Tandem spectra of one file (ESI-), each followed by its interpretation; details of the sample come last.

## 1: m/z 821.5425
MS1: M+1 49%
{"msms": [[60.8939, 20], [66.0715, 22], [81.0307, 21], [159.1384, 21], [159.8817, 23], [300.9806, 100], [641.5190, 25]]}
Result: Ion formula probably C46H77O12-. RT = 9.1 min Collision energy 40.

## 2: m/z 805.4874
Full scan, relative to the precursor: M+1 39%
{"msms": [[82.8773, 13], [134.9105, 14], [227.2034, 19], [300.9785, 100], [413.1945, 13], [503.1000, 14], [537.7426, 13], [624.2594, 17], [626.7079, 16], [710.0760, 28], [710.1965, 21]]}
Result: Ion formula probably C41H74O13P-. Much of the strong signal is not assigned to this ion. RT = 9.1 min Collision energy 40.

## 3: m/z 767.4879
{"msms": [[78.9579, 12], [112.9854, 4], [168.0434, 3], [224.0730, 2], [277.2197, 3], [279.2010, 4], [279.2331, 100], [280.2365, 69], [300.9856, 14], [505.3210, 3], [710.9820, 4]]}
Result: Composition C42H72O10P-; not identified further. The spectrum may be mixed. RT = 9.0 min Collision energy 40.

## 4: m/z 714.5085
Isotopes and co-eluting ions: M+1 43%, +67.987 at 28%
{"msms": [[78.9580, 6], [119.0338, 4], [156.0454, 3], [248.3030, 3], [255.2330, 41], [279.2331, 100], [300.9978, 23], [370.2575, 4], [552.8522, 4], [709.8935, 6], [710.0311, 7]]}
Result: Composition C39H73NO8P-; not identified further. A better scan would help confirm this. RT = 9.1 min Collision energy 40.

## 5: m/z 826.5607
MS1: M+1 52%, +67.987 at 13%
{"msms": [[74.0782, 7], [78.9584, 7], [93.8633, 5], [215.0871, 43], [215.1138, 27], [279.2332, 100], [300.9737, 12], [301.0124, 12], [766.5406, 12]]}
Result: Ion formula probably C45H81NO10P-. RT = 9.1 min Collision energy 40.

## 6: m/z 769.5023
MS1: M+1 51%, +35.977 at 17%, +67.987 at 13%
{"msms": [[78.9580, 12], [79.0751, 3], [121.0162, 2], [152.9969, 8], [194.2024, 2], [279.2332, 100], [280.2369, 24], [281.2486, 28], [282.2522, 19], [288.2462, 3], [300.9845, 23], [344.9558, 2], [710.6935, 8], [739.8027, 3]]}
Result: Composition C42H74O10P-; not identified further. A better scan would help confirm this. RT = 9.1 min Collision energy 40.

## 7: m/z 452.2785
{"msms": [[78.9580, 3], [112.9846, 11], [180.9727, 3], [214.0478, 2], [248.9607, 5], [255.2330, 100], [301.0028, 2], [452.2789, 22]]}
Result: Ion formula probably C21H43NO7P-. A better scan would help confirm this. The spectrum may be mixed. RT = 9.1 min Collision energy 40.

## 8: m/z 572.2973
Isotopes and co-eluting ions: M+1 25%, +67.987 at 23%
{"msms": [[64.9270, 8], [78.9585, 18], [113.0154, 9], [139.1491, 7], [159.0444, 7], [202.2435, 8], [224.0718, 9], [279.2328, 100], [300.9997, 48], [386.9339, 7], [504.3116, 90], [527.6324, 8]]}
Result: Ion formula probably C26H48NNaO9P-. This ion alone may not settle the call. RT = 9.1 min Collision energy 40.

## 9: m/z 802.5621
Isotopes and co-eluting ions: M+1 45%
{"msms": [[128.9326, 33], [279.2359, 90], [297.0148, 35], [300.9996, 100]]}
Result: Ion formula probably C43H81NO10P-. RT = 9.1 min Collision energy 40.

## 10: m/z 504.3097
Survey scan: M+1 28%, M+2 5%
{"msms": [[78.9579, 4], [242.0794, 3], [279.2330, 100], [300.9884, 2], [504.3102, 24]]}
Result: Composition C25H47NO7P-; not identified further. This ion alone may not settle the call. RT = 9.0 min Collision energy 40.

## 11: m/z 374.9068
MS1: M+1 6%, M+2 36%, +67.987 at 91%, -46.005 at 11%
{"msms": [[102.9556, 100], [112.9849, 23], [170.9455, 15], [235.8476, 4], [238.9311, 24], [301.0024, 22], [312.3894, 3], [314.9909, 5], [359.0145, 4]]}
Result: Probably not a sample metabolite as such: salt cluster ion, C5H5O10ClNa5-. A better scan would help confirm this. RT = 9.1 min Collision energy 40.

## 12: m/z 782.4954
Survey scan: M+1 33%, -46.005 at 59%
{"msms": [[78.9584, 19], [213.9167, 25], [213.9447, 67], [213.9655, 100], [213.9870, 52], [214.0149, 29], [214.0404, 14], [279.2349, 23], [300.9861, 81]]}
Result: Ion formula probably C42H73NO10P-. A better scan would help confirm this. RT = 9.1 min Collision energy 40.

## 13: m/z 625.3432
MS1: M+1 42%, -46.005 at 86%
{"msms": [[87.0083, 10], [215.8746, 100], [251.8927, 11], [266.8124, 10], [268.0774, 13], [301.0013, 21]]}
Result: Ion formula probably C29H53O14-. A better scan would help confirm this. Much of the strong signal is not assigned to this ion. RT = 9.1 min Collision energy 40.

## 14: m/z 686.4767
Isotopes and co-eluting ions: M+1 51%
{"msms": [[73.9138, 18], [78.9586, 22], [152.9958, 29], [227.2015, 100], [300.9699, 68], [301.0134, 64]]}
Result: Ion formula probably C37H69NO8P-. RT = 9.1 min Collision energy 40.

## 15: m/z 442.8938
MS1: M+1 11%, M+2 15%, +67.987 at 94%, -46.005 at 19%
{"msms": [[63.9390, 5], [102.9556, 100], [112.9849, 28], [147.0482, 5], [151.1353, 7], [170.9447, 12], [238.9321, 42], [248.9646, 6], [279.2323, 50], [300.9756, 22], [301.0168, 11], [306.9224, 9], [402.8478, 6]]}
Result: Likely inorganic or metal-containing ion. RT = 9.1 min Collision energy 40.

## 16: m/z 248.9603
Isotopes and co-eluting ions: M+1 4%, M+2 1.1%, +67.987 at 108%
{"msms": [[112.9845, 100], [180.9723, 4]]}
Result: Probably not a sample metabolite as such: salt cluster ion, C4O4F6Na-. RT = 9.1 min Collision energy 40.

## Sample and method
Organism: Triticum aestivum
MS platform: Thermo Q Exactive HF-X Orbitrap
Preparation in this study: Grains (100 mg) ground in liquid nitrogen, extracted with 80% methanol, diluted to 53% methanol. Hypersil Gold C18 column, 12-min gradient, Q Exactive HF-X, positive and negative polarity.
Method: negative polarity, C18
Extract: 80% methanol
Strain: Zhengmai 7698
Material: grain
Sample: sample source: wheat grains
Data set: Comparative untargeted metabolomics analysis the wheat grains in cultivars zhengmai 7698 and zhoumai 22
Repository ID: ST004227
